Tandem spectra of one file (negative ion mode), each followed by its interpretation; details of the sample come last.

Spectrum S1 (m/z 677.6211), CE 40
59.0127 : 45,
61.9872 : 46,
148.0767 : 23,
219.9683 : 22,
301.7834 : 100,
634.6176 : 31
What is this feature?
Reads as inorganic or metal-containing ion. Estimated probability 0.80. It comes off at 502 s.

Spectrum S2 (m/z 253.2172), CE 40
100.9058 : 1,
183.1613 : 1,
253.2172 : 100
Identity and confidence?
Tentative composition C16H29O2-. A better scan would help confirm this. It comes off at 503 s.

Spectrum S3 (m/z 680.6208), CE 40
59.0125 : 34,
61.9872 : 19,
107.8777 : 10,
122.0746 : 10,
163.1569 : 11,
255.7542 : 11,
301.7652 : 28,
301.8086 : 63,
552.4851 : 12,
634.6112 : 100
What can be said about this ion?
Ion formula C42H82NO5-; adduct and structure open. A better scan would help confirm this. It comes off at 504 s.

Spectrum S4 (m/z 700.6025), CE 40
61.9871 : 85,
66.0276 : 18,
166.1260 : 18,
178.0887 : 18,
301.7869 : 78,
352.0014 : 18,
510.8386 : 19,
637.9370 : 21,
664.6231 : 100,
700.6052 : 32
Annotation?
Ion formula C42H83ClNO4-; adduct and structure open. This ion alone may not settle the call. It comes off at 505 s.

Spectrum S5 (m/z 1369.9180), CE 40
96.9685 : 5,
152.9949 : 47 [C3H6O5P-],
253.2172 : 100 [C16H29O2-],
279.2332 : 28 [C18H31O2-],
389.2098 : 20 [C19H34O6P-],
407.2203 : 5 [C19H36O7P-],
415.2260 : 5 [C21H36O6P-],
643.4349 : 27,
669.4510 : 27,
1369.9164 : 84 [C75H135O17P2- precursor]
Annotation?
C75H135O17P2-; most likely C75H136O17P2 as [M-H]-. No structure assigned. Likely class: Glycerophospholipids. Estimated probability 0.72. It comes off at 506 s.

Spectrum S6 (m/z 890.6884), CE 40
78.9582 : 89 [O3P-],
168.0426 : 26 [C4H11NO4P-],
227.2021 : 84 [C14H27O2-],
255.2337 : 100 [C16H31O2-],
301.7839 : 78,
367.3577 : 51 [C24H47O2-],
602.9084 : 21,
711.2126 : 21,
830.6786 : 79,
854.7085 : 27
Annotation?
Tentatively the lipid PE 42:0 (C47H94NO8P, [M+CH3COO]-). A better scan would help confirm this. Estimated probability 0.56. It comes off at 507 s.

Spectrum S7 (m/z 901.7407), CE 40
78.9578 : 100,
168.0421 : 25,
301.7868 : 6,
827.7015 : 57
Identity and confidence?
Ion formula C51H102N2O8P-; adduct and structure open. It comes off at 507 s.

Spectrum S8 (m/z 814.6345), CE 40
78.9581 : 16 [O3P-],
154.8797 : 8,
154.9770 : 7,
253.2172 : 100 [C16H29O2-],
267.2342 : 18,
301.8003 : 10,
354.3319 : 8,
381.3741 : 25 [C25H49O2-],
473.9435 : 7,
814.6320 : 19 [C46H89NO8P- precursor]
Best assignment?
C46H89NO8P-; most likely C46H90NO8P as [M-H]-. No structure assigned. Likely class: Glycerophospholipids. A better scan would help confirm this. Estimated probability 0.90. It comes off at 507 s.

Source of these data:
Species: Homo sapiens
Instrument: Thermo Q Exactive HF hybrid Orbitrap
This injection: time: 4 days; treatment: mock infection (DMEM only); strain: A549; material: A549 cells
Study: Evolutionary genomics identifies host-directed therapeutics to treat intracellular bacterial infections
